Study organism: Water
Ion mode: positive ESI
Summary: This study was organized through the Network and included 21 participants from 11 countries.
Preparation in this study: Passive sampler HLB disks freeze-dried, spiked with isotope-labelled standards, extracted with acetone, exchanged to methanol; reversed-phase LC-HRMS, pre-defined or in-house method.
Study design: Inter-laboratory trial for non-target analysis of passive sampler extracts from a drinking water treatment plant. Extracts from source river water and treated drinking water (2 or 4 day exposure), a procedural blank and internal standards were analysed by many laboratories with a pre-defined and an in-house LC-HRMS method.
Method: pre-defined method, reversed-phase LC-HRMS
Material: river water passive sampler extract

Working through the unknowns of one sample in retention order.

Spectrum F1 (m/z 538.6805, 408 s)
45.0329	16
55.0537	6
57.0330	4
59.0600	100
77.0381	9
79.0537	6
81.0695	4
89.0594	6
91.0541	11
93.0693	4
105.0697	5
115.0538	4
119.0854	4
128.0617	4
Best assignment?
Low-mass fragments fit 105.0697 C8H9+, 91.0541 C7H7+, 89.0594 C4H9O2+, 59.0600 C2H7N2+.

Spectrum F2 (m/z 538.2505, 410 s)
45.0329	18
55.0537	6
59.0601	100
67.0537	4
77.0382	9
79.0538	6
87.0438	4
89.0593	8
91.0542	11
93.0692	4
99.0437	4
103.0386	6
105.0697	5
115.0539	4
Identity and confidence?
Tentative formulas, best first: C24H36N5O9+, score 0.09. Low-mass fragments fit 105.0697 C8H9+, 103.0386 C4H7O3+, 91.0542 C7H7+, 89.0593 C4H9O2+, 77.0382 C6H5+, 59.0601 C2H7N2+.

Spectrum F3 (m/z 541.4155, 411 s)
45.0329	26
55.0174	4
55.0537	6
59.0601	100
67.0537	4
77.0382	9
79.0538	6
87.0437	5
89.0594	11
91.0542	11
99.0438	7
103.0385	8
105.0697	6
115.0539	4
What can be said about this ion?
Low-mass fragments fit 105.0697 C8H9+, 99.0438 C5H7O2+, 91.0542 C7H7+, 89.0594 C4H9O2+, 87.0437 C4H7O2+, 77.0382 C6H5+, 59.0601 C2H7N2+.

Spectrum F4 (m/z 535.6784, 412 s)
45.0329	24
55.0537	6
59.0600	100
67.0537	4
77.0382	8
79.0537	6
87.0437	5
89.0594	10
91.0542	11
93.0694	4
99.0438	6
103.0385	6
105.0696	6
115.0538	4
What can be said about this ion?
Low-mass fragments fit 105.0696 C8H9+, 99.0438 C5H7O2+, 91.0542 C7H7+, 89.0594 C4H9O2+, 77.0382 C6H5+, 59.0600 C2H7N2+.

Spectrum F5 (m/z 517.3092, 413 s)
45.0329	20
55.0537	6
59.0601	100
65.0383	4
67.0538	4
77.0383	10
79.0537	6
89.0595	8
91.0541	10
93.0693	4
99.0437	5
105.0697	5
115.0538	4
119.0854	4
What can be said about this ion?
Low-mass fragments fit 105.0697 C8H9+, 99.0437 C5H7O2+, 91.0541 C7H7+, 89.0595 C4H9O2+, 77.0383 C6H5+, 59.0601 C2H7N2+.

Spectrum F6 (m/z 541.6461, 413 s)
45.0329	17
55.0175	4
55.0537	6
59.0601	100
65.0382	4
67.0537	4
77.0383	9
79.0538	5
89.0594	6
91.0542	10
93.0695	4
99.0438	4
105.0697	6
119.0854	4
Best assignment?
Low-mass fragments fit 105.0697 C8H9+, 91.0542 C7H7+, 89.0594 C4H9O2+, 79.0538 C6H7+, 77.0383 C6H5+, 59.0601 C2H7N2+.

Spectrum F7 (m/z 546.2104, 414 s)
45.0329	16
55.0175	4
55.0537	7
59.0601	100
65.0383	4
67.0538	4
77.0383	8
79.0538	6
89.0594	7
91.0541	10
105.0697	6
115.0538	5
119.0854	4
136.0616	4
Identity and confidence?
Low-mass fragments fit 105.0697 C8H9+, 91.0541 C7H7+, 89.0594 C4H9O2+, 79.0538 C6H7+, 77.0383 C6H5+, 59.0601 C2H7N2+.

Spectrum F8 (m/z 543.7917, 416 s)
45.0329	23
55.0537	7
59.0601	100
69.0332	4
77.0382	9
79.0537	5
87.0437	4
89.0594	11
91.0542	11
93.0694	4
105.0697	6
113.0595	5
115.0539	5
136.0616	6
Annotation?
Low-mass fragments fit 136.0616 C5H6N5+, 105.0697 C8H9+, 91.0542 C7H7+, 89.0594 C4H9O2+, 77.0382 C6H5+, 59.0601 C2H7N2+.

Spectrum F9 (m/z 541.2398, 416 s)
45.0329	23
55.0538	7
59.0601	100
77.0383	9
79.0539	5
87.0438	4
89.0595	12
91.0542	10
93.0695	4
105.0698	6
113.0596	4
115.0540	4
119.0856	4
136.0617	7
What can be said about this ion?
Tentative formulas, best first: C26H41N2O6S2+, score 0.10; C26H33N6O7+, score 0.08. Low-mass fragments fit 136.0617 C5H6N5+, 105.0698 C8H9+, 91.0542 C7H7+, 89.0595 C4H9O2+, 79.0539 C6H7+, 77.0383 C6H5+, 59.0601 C2H7N2+.

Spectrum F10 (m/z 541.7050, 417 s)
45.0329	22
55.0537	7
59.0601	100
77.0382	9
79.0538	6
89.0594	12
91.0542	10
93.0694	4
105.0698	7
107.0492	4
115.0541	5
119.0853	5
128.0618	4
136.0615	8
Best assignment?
Low-mass fragments fit 136.0615 C5H6N5+, 105.0698 C8H9+, 91.0542 C7H7+, 89.0594 C4H9O2+, 77.0382 C6H5+, 59.0601 C2H7N2+.

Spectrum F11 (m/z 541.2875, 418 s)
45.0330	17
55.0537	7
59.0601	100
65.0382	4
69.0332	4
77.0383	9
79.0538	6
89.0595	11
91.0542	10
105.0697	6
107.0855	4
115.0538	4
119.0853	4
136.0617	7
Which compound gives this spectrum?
Tentative formulas, best first: C34H41N2O2S+, score 0.17; C28H42N2NaO7+, score 0.08. Low-mass fragments fit 136.0617 C5H6N5+, 105.0697 C8H9+, 91.0542 C7H7+, 89.0595 C4H9O2+, 79.0538 C6H7+, 77.0383 C6H5+, 59.0601 C2H7N2+.

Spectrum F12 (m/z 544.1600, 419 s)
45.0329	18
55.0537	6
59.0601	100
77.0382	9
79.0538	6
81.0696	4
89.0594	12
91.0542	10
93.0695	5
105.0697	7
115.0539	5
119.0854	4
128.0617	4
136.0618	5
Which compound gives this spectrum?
Low-mass fragments fit 136.0618 C5H6N5+, 105.0697 C8H9+, 91.0542 C7H7+, 89.0594 C4H9O2+, 79.0538 C6H7+, 77.0382 C6H5+, 59.0601 C2H7N2+.

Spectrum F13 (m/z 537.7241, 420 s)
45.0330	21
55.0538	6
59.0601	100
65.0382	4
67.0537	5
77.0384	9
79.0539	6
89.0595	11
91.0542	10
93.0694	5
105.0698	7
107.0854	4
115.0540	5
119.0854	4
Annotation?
Low-mass fragments fit 105.0698 C8H9+, 91.0542 C7H7+, 89.0595 C4H9O2+, 79.0539 C6H7+, 77.0384 C6H5+, 59.0601 C2H7N2+.

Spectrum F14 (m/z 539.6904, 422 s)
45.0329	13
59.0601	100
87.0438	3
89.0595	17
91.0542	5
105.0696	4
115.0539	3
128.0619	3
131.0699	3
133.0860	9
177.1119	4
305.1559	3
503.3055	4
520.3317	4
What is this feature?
Low-mass fragments fit 89.0595 C4H9O2+, 59.0601 C2H7N2+. Often a marker: 89.0595 (polyethylene glycol unit); isomers are possible.

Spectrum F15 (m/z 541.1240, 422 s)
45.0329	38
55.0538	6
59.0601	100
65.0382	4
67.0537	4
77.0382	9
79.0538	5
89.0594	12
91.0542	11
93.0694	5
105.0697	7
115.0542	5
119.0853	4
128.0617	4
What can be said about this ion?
Low-mass fragments fit 115.0542 C9H7+, 105.0697 C8H9+, 91.0542 C7H7+, 89.0594 C4H9O2+, 77.0382 C6H5+, 59.0601 C2H7N2+.

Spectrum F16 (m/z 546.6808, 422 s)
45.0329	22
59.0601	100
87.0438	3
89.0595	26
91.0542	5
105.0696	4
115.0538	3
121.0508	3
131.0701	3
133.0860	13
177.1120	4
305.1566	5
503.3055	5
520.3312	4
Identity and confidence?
Low-mass fragments fit 89.0595 C4H9O2+, 59.0601 C2H7N2+. Often a marker: 89.0595 (polyethylene glycol unit); isomers are possible.

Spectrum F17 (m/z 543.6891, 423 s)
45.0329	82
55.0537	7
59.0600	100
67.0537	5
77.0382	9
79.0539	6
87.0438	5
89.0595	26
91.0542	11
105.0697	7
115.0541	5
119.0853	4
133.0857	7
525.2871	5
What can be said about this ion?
Low-mass fragments fit 105.0697 C8H9+, 91.0542 C7H7+, 89.0595 C4H9O2+, 79.0539 C6H7+, 77.0382 C6H5+, 59.0600 C2H7N2+. Often a marker: 89.0595 (polyethylene glycol unit); isomers are possible.

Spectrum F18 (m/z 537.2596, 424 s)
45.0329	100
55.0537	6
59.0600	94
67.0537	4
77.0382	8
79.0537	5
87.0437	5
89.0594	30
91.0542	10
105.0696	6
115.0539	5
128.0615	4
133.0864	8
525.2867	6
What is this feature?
Low-mass fragments fit 105.0696 C8H9+, 91.0542 C7H7+, 89.0594 C4H9O2+, 77.0382 C6H5+, 59.0600 C2H7N2+. Often a marker: 89.0594 (polyethylene glycol unit); isomers are possible.

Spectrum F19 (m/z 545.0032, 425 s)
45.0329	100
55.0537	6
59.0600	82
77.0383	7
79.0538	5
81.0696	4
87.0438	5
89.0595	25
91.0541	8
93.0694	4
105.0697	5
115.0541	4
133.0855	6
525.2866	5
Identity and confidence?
Low-mass fragments fit 105.0697 C8H9+, 91.0541 C7H7+, 89.0595 C4H9O2+, 77.0383 C6H5+, 59.0600 C2H7N2+. Often a marker: 89.0595 (polyethylene glycol unit); isomers are possible.

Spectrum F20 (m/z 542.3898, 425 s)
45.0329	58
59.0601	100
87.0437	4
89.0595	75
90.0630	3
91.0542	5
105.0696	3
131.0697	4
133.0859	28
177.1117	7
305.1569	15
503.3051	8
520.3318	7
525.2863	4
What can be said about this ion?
Low-mass fragments fit 91.0542 C7H7+, 89.0595 C4H9O2+, 59.0601 C2H7N2+. Often a marker: 89.0595 (polyethylene glycol unit); isomers are possible.

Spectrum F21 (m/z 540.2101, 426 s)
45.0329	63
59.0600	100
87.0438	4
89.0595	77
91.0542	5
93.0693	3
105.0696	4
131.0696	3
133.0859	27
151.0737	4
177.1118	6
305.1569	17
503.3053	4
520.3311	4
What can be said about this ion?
Low-mass fragments fit 89.0595 C4H9O2+, 59.0600 C2H7N2+. Often a marker: 89.0595 (polyethylene glycol unit); isomers are possible.

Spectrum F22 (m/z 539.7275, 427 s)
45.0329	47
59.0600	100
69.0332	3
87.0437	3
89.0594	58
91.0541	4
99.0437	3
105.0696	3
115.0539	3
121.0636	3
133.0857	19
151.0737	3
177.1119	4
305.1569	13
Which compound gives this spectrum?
Low-mass fragments fit 89.0594 C4H9O2+, 59.0600 C2H7N2+. Often a marker: 89.0594 (polyethylene glycol unit); isomers are possible.

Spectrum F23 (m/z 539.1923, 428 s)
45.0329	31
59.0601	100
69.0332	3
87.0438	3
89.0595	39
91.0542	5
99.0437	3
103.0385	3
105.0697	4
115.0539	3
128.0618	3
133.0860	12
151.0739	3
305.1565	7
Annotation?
Low-mass fragments fit 89.0595 C4H9O2+, 59.0601 C2H7N2+. Often a marker: 89.0595 (polyethylene glycol unit); isomers are possible.

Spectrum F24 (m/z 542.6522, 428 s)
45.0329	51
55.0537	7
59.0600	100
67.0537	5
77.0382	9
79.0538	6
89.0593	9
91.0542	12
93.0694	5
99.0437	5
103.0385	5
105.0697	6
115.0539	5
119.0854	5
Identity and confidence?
Low-mass fragments fit 105.0697 C8H9+, 99.0437 C5H7O2+, 91.0542 C7H7+, 89.0593 C4H9O2+, 77.0382 C6H5+, 59.0600 C2H7N2+.

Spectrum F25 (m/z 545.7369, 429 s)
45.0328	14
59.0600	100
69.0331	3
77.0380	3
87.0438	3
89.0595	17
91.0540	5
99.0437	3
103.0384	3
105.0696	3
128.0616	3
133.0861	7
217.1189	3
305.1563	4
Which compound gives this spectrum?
Low-mass fragments fit 89.0595 C4H9O2+, 59.0600 C2H7N2+. Often a marker: 89.0595 (polyethylene glycol unit); isomers are possible.

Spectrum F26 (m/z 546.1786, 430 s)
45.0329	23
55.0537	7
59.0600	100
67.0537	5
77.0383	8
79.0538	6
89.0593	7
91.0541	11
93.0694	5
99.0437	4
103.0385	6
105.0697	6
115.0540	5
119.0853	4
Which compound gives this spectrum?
Low-mass fragments fit 105.0697 C8H9+, 91.0541 C7H7+, 77.0383 C6H5+, 59.0600 C2H7N2+.

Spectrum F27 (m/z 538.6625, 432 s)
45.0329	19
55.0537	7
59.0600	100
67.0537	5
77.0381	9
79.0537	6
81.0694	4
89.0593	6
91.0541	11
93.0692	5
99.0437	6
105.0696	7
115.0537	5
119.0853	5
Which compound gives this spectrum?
Low-mass fragments fit 105.0696 C8H9+, 99.0437 C5H7O2+, 91.0541 C7H7+, 59.0600 C2H7N2+.

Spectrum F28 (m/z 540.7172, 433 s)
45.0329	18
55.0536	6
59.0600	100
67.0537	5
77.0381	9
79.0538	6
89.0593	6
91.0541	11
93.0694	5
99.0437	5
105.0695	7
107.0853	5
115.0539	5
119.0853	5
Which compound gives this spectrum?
Low-mass fragments fit 115.0539 C9H7+, 105.0695 C8H9+, 99.0437 C5H7O2+, 91.0541 C7H7+, 89.0593 C4H9O2+, 59.0600 C2H7N2+.

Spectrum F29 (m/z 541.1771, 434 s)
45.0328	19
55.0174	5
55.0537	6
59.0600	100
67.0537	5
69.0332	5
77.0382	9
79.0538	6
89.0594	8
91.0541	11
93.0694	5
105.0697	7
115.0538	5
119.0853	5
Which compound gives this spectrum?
Low-mass fragments fit 119.0853 C9H11+, 105.0697 C8H9+, 91.0541 C7H7+, 89.0594 C4H9O2+, 77.0382 C6H5+, 59.0600 C2H7N2+.
